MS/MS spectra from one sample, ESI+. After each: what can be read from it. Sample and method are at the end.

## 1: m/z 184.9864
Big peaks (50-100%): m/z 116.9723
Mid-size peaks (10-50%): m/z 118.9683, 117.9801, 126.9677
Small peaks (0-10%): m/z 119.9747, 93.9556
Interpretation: Reads as inorganic or metal-containing ion. (p = 0.80). tR 10.7 min.

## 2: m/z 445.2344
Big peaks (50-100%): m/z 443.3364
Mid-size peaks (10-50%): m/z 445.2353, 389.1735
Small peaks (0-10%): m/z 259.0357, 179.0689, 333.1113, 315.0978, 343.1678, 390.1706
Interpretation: Ion formula probably C20H39NaO7P+. Much of the strong signal is not assigned to this ion. tR 11.0 min.

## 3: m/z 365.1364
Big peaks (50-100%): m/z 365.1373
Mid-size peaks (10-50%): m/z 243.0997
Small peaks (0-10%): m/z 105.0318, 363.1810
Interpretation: Ion formula C20H22NaO5+; adduct and structure open. A better scan would help confirm this. (p = 0.92). tR 11.9 min.
Ranked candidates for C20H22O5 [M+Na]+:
0.34 Di(propylene glycol) dibenzoate, CC(COCC(C)OC(=O)c1ccccc1)OC(=O)c1ccccc1
0.04 3-(2-benzoyloxypropoxy)propyl benzoate, CC(COCCCOC(=O)c1ccccc1)OC(=O)c1ccccc1
0.04 2-(2-benzoyloxypropoxy)propyl benzoate, CC(COC(=O)c1ccccc1)OCC(C)OC(=O)c1ccccc1
0.58 other

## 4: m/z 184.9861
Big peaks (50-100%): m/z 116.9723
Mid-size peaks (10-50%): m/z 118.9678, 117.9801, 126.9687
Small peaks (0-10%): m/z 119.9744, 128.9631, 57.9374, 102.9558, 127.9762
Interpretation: Reads as inorganic or metal-containing ion. (p = 0.80). tR 11.2 min.

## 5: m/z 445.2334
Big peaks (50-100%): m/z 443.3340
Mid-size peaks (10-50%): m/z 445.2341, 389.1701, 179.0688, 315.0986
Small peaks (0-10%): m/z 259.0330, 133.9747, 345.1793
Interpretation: Ion formula probably C20H39NaO7P+. tR 11.7 min.

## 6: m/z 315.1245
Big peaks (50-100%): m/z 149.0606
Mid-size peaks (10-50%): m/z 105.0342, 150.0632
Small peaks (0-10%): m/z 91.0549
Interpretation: [M+H]+ of C18H18O5; probably Diethylene glycol dibenzoate, O=C(OCCOCCOC(=O)c1ccccc1)c1ccccc1 or a near isomer. (p = 0.89). tR 10.6 min.
Ranked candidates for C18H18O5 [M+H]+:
0.45 Diethylene glycol dibenzoate, O=C(OCCOCCOC(=O)c1ccccc1)c1ccccc1
0.55 other
Assigned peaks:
91.0549 = C7H7+
105.0342 = C7H5O+
149.0606 = C9H9O2+

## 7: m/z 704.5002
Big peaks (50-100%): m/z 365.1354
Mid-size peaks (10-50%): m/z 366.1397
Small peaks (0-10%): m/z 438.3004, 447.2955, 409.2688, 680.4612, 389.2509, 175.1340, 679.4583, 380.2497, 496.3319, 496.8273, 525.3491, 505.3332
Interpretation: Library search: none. Candidate ion formulas, none certain: C48H66NO3+ (82% of fragment height). tR 12.0 min.

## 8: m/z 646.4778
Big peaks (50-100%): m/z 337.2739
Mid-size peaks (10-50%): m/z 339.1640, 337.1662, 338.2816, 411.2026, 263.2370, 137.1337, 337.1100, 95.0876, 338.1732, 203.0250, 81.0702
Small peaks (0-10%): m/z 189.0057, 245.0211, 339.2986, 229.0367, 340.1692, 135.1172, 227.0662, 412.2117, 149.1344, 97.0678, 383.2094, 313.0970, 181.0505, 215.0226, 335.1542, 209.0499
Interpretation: Ion formula probably C35H69NO7P+. A better scan would help confirm this. (p = 0.72). tR 11.1 min.
Assigned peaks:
81.0702 = C6H9+
135.1172 = C10H15+
137.1337 = C10H17+
181.0505 = C9H9O4+
227.0662 = C7H16O6P+
263.2370 = C18H31O+
337.2739 = C21H37O3+

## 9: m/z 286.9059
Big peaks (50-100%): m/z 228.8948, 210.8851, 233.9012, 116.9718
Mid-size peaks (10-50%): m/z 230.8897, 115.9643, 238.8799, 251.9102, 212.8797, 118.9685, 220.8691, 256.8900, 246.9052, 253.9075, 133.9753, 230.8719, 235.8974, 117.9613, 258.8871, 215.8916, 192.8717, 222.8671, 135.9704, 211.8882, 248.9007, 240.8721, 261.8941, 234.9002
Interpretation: Reads as inorganic or metal-containing ion. (p = 0.80). tR 10.8 min.

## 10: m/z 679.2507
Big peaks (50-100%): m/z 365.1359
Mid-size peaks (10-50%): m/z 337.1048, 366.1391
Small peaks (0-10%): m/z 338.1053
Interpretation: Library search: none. Candidate ion formulas, none certain: C40H39O10+ (100% of fragment height). tR 12.1 min.

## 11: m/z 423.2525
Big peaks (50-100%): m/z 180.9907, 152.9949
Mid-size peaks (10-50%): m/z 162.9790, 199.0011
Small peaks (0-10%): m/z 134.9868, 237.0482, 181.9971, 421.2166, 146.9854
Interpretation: Ion C20H40O7P+, likely [M+H]+ of C20H39O7P; structure open. A better scan would help confirm this. (p = 0.81). tR 10.4 min.
Ranked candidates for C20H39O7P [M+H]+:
0.30 dibutyl 2-dibutoxyphosphorylbutanedioate, CCCCOC(=O)CC(C(=O)OCCCC)P(=O)(OCCCC)OCCCC
0.11 (1,4-dioctoxy-1,4-dioxobutan-2-yl)phosphonic acid, CCCCCCCCOC(=O)CC(C(=O)OCCCCCCCC)P(=O)(O)O
0.59 other
Assigned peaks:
146.9854 = C4H4O4P+
152.9949 = C3H6O5P+
162.9790 = C4H4O5P+
180.9907 = C4H6O6P+

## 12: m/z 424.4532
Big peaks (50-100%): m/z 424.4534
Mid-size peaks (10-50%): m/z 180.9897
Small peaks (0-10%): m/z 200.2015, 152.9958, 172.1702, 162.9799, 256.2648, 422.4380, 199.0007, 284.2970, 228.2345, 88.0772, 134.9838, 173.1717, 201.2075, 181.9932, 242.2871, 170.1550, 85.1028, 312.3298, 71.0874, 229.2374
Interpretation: Ion formula C28H58NO+; adduct and structure open. A better scan would help confirm this. tR 10.9 min.

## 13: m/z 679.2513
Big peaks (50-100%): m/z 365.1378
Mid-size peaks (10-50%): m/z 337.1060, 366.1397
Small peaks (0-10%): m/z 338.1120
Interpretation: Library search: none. Candidate ion formulas, none certain: C40H39O10+ (100% of fragment height). tR 10.8 min.

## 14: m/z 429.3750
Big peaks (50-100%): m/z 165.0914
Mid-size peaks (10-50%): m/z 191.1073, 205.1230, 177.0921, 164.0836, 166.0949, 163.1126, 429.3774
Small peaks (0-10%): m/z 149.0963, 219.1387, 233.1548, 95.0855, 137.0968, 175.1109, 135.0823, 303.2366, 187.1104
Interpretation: Ion formula C29H49O2+; adduct and structure open. Likely class: Prenol lipids. A better scan would help confirm this. (p = 0.94). tR 10.6 min.
Ranked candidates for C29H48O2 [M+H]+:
0.30 C=C(C)CCCC(C)CCCC(C)CCCC1(C)CCc2c(C)c(O)c(C)c(C)c2O1
0.03 C=C(C)C(CCC(C)CCCC(C)C)CCC1(C)CCc2c(C)c(O)c(C)c(C)c2O1
0.67 other
Assigned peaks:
95.0855 = C7H11+
137.0968 = C9H13O+
149.0963 = C10H13O+
163.1126 = C11H15O+
165.0914 = C10H13O2+
175.1109 = C12H15O+
177.0921 = C11H13O2+
187.1104 = C13H15O+
191.1073 = C12H15O2+
205.1230 = C13H17O2+
219.1387 = C14H19O2+
233.1548 = C15H21O2+

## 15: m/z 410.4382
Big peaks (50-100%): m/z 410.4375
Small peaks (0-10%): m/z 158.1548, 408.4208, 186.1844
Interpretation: Ion formula probably C27H56NO+. A better scan would help confirm this. (p = 0.77). tR 10.6 min.
Ranked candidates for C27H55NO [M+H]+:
0.10 2-pentyl-N-propylnonadecanamide, CCCCCCCCCCCCCCCCCC(CCCCC)C(=O)NCCC
0.90 other
Assigned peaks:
158.1548 = C9H20NO+
186.1844 = C11H24NO+
410.4375 = C27H56NO+ precursor

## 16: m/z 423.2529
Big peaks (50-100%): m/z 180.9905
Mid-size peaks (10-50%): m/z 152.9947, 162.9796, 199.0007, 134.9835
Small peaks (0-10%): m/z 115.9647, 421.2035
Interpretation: [M+H]+ of C20H39O7P; best candidate, uncertain: dibutyl 2-dibutoxyphosphorylbutanedioate, CCCCOC(=O)CC(C(=O)OCCCC)P(=O)(OCCCC)OCCCC. A better scan would help confirm this. (p = 0.56). tR 11.0 min.
Ranked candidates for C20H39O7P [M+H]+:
0.56 dibutyl 2-dibutoxyphosphorylbutanedioate, CCCCOC(=O)CC(C(=O)OCCCC)P(=O)(OCCCC)OCCCC
0.44 other
Assigned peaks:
134.9835 = C3H4O4P+
152.9947 = C3H6O5P+
162.9796 = C4H4O5P+
180.9905 = C4H6O6P+

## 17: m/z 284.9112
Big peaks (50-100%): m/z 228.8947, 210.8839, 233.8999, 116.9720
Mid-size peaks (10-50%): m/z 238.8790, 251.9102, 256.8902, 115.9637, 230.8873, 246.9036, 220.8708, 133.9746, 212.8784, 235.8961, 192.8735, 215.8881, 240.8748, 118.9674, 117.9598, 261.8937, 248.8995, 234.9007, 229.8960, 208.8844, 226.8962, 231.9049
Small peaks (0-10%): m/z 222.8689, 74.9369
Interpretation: Reads as inorganic or metal-containing ion. (p = 0.80). tR 12.0 min.

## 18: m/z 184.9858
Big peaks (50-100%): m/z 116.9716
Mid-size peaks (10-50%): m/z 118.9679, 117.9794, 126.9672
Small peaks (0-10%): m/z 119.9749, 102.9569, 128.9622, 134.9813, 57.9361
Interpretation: Reads as inorganic or metal-containing ion. (p = 0.80). tR 11.9 min.

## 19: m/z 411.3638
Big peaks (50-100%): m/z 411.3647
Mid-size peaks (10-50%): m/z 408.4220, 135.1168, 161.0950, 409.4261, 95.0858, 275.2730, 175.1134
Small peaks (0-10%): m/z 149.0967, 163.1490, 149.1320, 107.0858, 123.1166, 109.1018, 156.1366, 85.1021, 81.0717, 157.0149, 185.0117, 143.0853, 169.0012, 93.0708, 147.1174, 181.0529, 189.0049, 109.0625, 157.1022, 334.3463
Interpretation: Ion C29H47O+, likely [M+H]+ of C29H46O; structure open. Likely class: Steroids and steroid derivatives. A better scan would help confirm this. (p = 0.75). tR 10.5 min.
Ranked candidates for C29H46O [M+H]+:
0.32 Stigmasta-4,6-dien-3-one, CCC(CCC(C)C1CCC2C3C=CC4=CC(=O)CCC4(C)C3CCC12C)C(C)C
0.06 Stigmasta-3,5-dien-7-one, CCC(CCC(C)C1CCC2C3C(=O)C=C4C=CCCC4(C)C3CCC12C)C(C)C
0.62 other
Assigned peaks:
85.1021 = C6H13+
93.0708 = C7H9+
95.0858 = C7H11+
107.0858 = C8H11+
109.1018 = C8H13+
123.1166 = C9H15+
135.1168 = C10H15+
143.0853 = C11H11+
147.1174 = C11H15+
149.0967 = C10H13O+
149.1320 = C11H17+
157.1022 = C12H13+
161.0950 = C11H13O+
163.1490 = C12H19+
175.1134 = C12H15O+
275.2730 = C20H35+
411.3647 = C29H47O+ precursor

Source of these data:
Organism: Homo sapiens
Instrument: maXis
Study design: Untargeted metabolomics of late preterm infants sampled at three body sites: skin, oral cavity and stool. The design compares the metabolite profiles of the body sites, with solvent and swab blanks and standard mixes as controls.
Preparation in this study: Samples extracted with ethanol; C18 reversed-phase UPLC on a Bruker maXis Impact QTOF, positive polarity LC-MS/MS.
Method: C18 RP-UPLC maXis Impact positive mode
Clinical group: healthy late preterm infant
Material: feces
Tags: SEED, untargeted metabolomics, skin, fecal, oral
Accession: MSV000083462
